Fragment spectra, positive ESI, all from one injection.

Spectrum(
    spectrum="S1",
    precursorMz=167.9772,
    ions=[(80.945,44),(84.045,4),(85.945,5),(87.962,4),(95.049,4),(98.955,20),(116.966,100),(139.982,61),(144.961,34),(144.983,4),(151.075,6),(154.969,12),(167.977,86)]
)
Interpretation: Likely inorganic or metal-containing ion. Confidence 0.80. Eluted at 3.8 min.

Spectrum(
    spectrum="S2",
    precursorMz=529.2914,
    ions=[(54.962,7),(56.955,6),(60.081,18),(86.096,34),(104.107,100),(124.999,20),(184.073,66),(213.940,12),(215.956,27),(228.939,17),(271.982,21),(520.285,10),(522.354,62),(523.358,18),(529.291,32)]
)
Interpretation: Small ions: 104.107 C5H14NO+, 86.096 C5H12N+, 60.081 C3H10N+. Commonly read as 104.107 (choline), though other structures fit. Eluted at 7.8 min.

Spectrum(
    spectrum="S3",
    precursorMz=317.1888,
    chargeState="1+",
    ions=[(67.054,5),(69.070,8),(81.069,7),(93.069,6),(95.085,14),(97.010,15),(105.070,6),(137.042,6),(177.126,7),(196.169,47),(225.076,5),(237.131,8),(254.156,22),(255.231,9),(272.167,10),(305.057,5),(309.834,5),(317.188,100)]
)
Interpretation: Tentative composition C15H29N2O3S+. This scan alone may not settle the call. Confidence 0.74. Eluted at 4.6 min.
Fragment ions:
  67.054 = C5H7+
  69.070 = C5H9+
  81.069 = C6H9+
  93.069 = C7H9+
  95.085 = C7H11+
  97.010 = C5H5S+
  105.070 = C8H9+
  137.042 = C8H9S+
  177.126 = C12H17O+
  196.169 = C12H22NO+
  237.131 = C14H21OS+ loss of CH8N2O2
  254.156 = C14H24NOS+ loss of CH5NO2
  272.167 = C14H26NO2S+ loss of CH3NO
  317.188 = C15H29N2O3S+ (precursor)

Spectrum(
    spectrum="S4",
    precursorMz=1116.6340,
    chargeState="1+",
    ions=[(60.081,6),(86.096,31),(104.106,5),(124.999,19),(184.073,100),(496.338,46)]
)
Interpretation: Small ions: 86.096 C5H12N+, 60.081 C3H10N+. Eluted at 7.5 min.

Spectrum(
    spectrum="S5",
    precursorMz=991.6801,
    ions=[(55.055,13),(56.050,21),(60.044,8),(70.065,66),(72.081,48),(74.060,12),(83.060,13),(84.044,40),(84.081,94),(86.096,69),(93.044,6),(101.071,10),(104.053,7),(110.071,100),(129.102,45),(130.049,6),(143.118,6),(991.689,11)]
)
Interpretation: Small ions: 143.118 C7H15N2O+, 130.049 C5H8NO3+, 129.102 C6H13N2O+, 110.071 C5H8N3+, 101.071 C4H9N2O+, 93.044 C5H5N2+, 86.096 C5H12N+, 84.081 C5H10N+, 84.044 C4H6NO+, 83.060 C4H7N2+, 74.060 C3H8NO+, 72.081 C4H10N+, 70.065 C4H8N+, 60.044 C2H6NO+, 56.050 C3H6N+, 55.055 C4H7+. Commonly read as 110.071 (histidine immonium), 86.096 (leucine or isoleucine immonium), 84.081 (lysine or pipecolate immonium), though other structures fit. Eluted at 4.3 min.

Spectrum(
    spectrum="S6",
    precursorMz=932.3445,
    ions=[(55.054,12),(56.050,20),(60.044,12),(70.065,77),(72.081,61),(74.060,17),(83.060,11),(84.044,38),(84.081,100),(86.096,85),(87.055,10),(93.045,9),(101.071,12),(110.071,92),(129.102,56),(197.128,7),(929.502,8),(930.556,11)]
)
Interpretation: Small ions: 129.102 C6H13N2O+, 110.071 C5H8N3+, 101.071 C4H9N2O+, 93.045 C5H5N2+, 87.055 C3H7N2O+, 86.096 C5H12N+, 84.081 C5H10N+, 84.044 C4H6NO+, 83.060 C4H7N2+, 74.060 C3H8NO+, 72.081 C4H10N+, 70.065 C4H8N+, 60.044 C2H6NO+, 56.050 C3H6N+, 55.054 C4H7+. Commonly read as 110.071 (histidine immonium), 86.096 (leucine or isoleucine immonium), 84.081 (lysine or pipecolate immonium), though other structures fit. Eluted at 4.2 min.

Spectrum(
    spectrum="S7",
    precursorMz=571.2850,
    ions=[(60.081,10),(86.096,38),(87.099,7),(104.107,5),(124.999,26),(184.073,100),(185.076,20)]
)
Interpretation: Tentatively the lipid LPS 22:6 (C28H44NO9P, [M+H]+). What was isolated is the M+1 isotope of that ion. Confidence 0.58. Eluted at 7.5 min.

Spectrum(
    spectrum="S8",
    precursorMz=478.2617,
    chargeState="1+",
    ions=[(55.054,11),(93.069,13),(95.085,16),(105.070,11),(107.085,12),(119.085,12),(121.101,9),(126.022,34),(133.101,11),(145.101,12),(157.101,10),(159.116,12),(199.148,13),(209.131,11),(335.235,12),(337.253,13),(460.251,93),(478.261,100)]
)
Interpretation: Tentative composition C26H40NO5S+. Confidence 0.54. Eluted at 5.3 min.
Fragment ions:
  55.054 = C4H7+
  93.069 = C7H9+
  95.085 = C7H11+
  105.070 = C8H9+
  107.085 = C8H11+
  119.085 = C9H11+
  121.101 = C9H13+
  126.022 = C2H8NO3S+
  133.101 = C10H13+
  145.101 = C11H13+
  157.101 = C12H13+
  159.116 = C12H15+
  199.148 = C15H19+
  209.131 = C16H17+
  335.235 = C24H31O+
  460.251 = C26H38NO4S+ loss of H2O
  478.261 = C26H40NO5S+ (precursor)

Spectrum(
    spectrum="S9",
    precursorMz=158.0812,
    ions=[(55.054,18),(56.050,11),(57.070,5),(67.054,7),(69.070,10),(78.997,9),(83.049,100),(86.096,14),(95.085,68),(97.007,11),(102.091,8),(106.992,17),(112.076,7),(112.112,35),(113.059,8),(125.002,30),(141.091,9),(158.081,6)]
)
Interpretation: Composition C7H12NO3+; not identified further. Eluted at 3.2 min.

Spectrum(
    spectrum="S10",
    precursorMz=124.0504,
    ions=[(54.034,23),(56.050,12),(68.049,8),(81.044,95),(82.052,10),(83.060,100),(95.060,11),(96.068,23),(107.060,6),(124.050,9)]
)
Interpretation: Composition C5H6N3O+; not identified further. Likely class: Diazines. Confidence 0.95. Eluted at 9.9 min.
Fragment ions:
  54.034 = C3H4N+ loss of C2H2N2O
  56.050 = C3H6N+ loss of C2N2O
  68.049 = C4H6N+ loss of CN2O
  81.044 = C4H5N2+ loss of HNCO
  124.050 = C5H6N3O+ (precursor)

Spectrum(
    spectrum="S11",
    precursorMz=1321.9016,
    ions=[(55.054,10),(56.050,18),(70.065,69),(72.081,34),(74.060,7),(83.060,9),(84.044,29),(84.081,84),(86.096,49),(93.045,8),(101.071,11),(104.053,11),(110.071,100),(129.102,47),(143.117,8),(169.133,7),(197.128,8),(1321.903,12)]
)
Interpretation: Small ions: 169.133 C9H17N2O+, 143.117 C7H15N2O+, 129.102 C6H13N2O+, 110.071 C5H8N3+, 101.071 C4H9N2O+, 93.045 C5H5N2+, 86.096 C5H12N+, 84.081 C5H10N+, 84.044 C4H6NO+, 83.060 C4H7N2+, 74.060 C3H8NO+, 72.081 C4H10N+, 70.065 C4H8N+, 56.050 C3H6N+, 55.054 C4H7+. Commonly read as 110.071 (histidine immonium), 86.096 (leucine or isoleucine immonium), 84.081 (lysine or pipecolate immonium), though other structures fit. Eluted at 4.1 min.

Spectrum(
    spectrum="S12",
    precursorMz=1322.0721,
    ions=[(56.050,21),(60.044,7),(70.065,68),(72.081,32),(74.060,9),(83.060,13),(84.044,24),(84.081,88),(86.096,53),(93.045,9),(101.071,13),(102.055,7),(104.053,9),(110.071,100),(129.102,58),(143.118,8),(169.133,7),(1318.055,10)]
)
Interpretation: Small ions: 169.133 C9H17N2O+, 143.118 C7H15N2O+, 129.102 C6H13N2O+, 110.071 C5H8N3+, 102.055 C4H8NO2+, 101.071 C4H9N2O+, 93.045 C5H5N2+, 86.096 C5H12N+, 84.081 C5H10N+, 84.044 C4H6NO+, 83.060 C4H7N2+, 74.060 C3H8NO+, 72.081 C4H10N+, 70.065 C4H8N+, 60.044 C2H6NO+, 56.050 C3H6N+. Commonly read as 110.071 (histidine immonium), 86.096 (leucine or isoleucine immonium), 84.081 (lysine or pipecolate immonium), though other structures fit. Eluted at 4.2 min.

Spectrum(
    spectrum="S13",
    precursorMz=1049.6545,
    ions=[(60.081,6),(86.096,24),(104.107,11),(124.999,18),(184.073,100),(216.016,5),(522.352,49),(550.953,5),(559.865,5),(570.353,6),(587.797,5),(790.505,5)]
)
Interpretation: Small ions: 104.107 C5H14NO+, 86.096 C5H12N+, 60.081 C3H10N+. Eluted at 7.6 min.

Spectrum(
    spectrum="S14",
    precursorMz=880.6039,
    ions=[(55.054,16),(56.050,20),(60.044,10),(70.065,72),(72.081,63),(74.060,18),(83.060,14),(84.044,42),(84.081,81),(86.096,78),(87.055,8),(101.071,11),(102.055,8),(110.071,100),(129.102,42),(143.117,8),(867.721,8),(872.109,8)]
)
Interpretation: Small ions: 143.117 C7H15N2O+, 129.102 C6H13N2O+, 110.071 C5H8N3+, 102.055 C4H8NO2+, 101.071 C4H9N2O+, 87.055 C3H7N2O+, 86.096 C5H12N+, 84.081 C5H10N+, 84.044 C4H6NO+, 83.060 C4H7N2+, 74.060 C3H8NO+, 72.081 C4H10N+, 70.065 C4H8N+, 60.044 C2H6NO+, 56.050 C3H6N+, 55.054 C4H7+. Commonly read as 110.071 (histidine immonium), 86.096 (leucine or isoleucine immonium), 84.081 (lysine or pipecolate immonium), though other structures fit. Eluted at 4.2 min.

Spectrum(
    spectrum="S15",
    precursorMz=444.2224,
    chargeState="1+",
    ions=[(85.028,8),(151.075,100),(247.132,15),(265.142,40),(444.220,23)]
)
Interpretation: Tentative composition C21H34NO9+. Confidence 0.68. Eluted at 4.6 min.
Fragment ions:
  85.028 = C4H5O2+
  151.075 = C9H11O2+
  247.132 = C15H19O3+
  265.142 = C15H21O4+
  444.220 = C21H34NO9+ (precursor)
Ranked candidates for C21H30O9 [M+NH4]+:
  0.14 gamma-CEHC Glc, Cc1c(OC2OC(CO)C(O)C(O)C2O)cc2c(c1C)OC(C)(CCC(=O)O)CC2
  0.86 not listed

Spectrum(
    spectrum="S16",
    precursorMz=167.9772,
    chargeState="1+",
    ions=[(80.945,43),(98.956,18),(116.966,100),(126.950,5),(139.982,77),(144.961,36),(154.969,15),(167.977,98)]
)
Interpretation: Likely inorganic or metal-containing ion. Confidence 0.80. Eluted at 2.7 min.

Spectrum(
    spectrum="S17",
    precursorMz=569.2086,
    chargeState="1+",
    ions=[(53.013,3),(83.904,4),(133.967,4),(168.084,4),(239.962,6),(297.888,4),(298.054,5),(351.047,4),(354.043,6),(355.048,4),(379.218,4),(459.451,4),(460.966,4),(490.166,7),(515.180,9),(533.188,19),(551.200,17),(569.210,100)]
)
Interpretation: Precursor loses 2 H2O to 533.188. Small ions: 53.013 C2HN2+. Eluted at 5.3 min.

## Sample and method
Species: Mus musculus
Mass spectrometer: Q Exactive
Dataset: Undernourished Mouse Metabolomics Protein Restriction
